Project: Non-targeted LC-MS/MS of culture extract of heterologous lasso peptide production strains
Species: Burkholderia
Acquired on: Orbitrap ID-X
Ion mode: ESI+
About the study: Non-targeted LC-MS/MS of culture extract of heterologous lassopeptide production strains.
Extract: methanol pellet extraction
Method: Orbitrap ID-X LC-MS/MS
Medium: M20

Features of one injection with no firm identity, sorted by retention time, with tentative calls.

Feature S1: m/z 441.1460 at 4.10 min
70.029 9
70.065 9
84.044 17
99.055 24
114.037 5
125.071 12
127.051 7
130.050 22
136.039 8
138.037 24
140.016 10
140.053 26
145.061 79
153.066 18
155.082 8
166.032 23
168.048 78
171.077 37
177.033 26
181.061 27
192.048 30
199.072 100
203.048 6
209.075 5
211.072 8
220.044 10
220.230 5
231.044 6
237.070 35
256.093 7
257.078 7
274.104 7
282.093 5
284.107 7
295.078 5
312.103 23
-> Ion formula probably C18H25N4O7S+. Estimated probability 0.65.
Assigned peaks: m/z 70.029 C3H4NO+; m/z 70.065 C4H8N+; m/z 84.044 C4H6NO+; m/z 99.055 C4H7N2O+; m/z 114.037 C5H8NS+; m/z 125.071 C6H9N2O+; m/z 127.051 C5H7N2O2+; m/z 130.050 C5H8NO3+; m/z 136.039 C7H6NO2+; m/z 138.037 C7H8NS+; m/z 140.016 C6H6NOS+; m/z 140.053 C7H10NS+; m/z 145.061 C5H9N2O3+; m/z 153.066 C7H9N2O2+; m/z 155.082 C7H11N2O2+; m/z 166.032 C8H8NOS+; m/z 168.048 C8H10NOS+; m/z 171.077 C7H11N2O3+; m/z 181.061 C8H9N2O3+; m/z 192.048 C10H10NOS+; m/z 199.072 C8H11N2O4+; m/z 209.075 C10H13N2OS+; m/z 211.072 C9H11N2O4+; m/z 237.070 C11H13N2O2S+; m/z 256.093 C10H14N3O5+; m/z 274.104 C10H16N3O6+; m/z 284.107 C12H18N3O3S+

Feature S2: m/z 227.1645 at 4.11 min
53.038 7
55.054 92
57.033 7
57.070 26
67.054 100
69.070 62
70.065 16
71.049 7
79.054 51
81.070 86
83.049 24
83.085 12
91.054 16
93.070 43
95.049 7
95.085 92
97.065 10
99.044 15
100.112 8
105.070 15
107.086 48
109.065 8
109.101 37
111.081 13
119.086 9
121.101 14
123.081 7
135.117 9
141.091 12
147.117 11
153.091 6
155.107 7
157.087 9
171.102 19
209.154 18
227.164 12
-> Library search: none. Formula: undetermined. Mass differences fit H2O to 209.154, C4H8 to 171.102. Small ions: 171.102 C9H15O3+, 155.107 C9H15O2+, 141.091 C8H13O2+, 135.117 C10H15+, 123.081 C8H11O+, 121.101 C9H13+, 111.081 C7H11O+, 109.101 C8H13+, 109.065 C7H9O+, 107.086 C8H11+, 99.044 C5H7O2+, 97.065 C6H9O+, 95.085 C7H11+, 95.049 C6H7O+, 93.070 C7H9+, 83.085 C6H11+, 83.049 C5H7O+, 81.070 C6H9+, 79.054 C6H7+, 71.049 C4H7O+, 69.070 C5H9+, 67.054 C5H7+, 57.070 C4H9+, 57.033 C3H5O+, 55.054 C4H7+, 53.038 C4H5+.

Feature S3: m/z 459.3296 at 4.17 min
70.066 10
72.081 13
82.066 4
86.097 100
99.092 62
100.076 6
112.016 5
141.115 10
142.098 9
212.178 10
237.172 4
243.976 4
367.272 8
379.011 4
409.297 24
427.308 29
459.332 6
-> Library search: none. Formula: undetermined. Small ions: 100.076 C5H10NO+, 99.092 C5H11N2+, 86.097 C5H12N+, 72.081 C4H10N+, 70.066 C4H8N+. Possible markers: 86.097 (leucine or isoleucine immonium).

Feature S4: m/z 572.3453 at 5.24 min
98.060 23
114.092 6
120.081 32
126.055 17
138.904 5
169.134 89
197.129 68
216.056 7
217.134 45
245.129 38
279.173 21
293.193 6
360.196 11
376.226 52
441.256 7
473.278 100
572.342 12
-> Tentatively CC(C)CC(NC(=O)C(Cc1ccccc1)NC(=O)C1CCCN1C(=O)C1CCCN1C(=O)C(N)C(C)C)C(=O)O or a related isomer (C30H45N5O6, [M+H]+). Likely class: Polypeptides. Estimated probability 0.57.
Assigned peaks: m/z 98.060 C5H8NO+; m/z 114.092 C6H12NO+; m/z 120.081 C8H10N+; m/z 126.055 C6H8NO2+; m/z 169.134 C9H17N2O+; m/z 197.129 C10H17N2O2+; m/z 217.134 C13H17N2O+; m/z 245.129 C14H17N2O2+; m/z 279.173 C18H21N3+•; m/z 572.342 C30H46N5O6+ precursor
Chance of each structure for C30H45N5O6 [M+H]+: 0.57 CC(C)CC(NC(=O)C(Cc1ccccc1)NC(=O)C1CCCN1C(=O)C1CCCN1C(=O)C(N)C(C)C)C(=O)O; 0.05 CCC(C)C(NC(=O)C(Cc1ccccc1)NC(=O)C1CCCN1C(=O)C1CCCN1C(=O)C(N)C(C)C)C(=O)O (in silico); 0.38 none of these

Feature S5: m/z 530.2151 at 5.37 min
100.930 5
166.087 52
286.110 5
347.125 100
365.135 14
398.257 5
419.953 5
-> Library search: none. Ranked ion formulas (unconfirmed): C27H36N3O4S2+ (85% of fragment height).

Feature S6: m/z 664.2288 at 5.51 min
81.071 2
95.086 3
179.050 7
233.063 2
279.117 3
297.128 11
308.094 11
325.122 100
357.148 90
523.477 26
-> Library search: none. Ranked ion formulas (unconfirmed): C34H40ClNNaO9+ (85% of fragment height).

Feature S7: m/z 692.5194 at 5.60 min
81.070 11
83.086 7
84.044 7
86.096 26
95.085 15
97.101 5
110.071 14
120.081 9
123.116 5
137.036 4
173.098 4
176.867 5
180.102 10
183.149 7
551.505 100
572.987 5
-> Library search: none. Formula: undetermined. Small ions: 120.081 C8H10N+, 110.071 C5H8N3+, 95.085 C7H11+, 86.096 C5H12N+, 84.044 C4H6NO+, 83.086 C6H11+, 81.070 C6H9+. Possible markers: 86.096 (leucine or isoleucine immonium).

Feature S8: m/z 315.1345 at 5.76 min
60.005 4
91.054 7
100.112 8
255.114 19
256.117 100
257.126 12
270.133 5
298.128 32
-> Ion formula probably C17H19N2O4+. Some main peaks are unassigned, so the spectrum may be mixed.
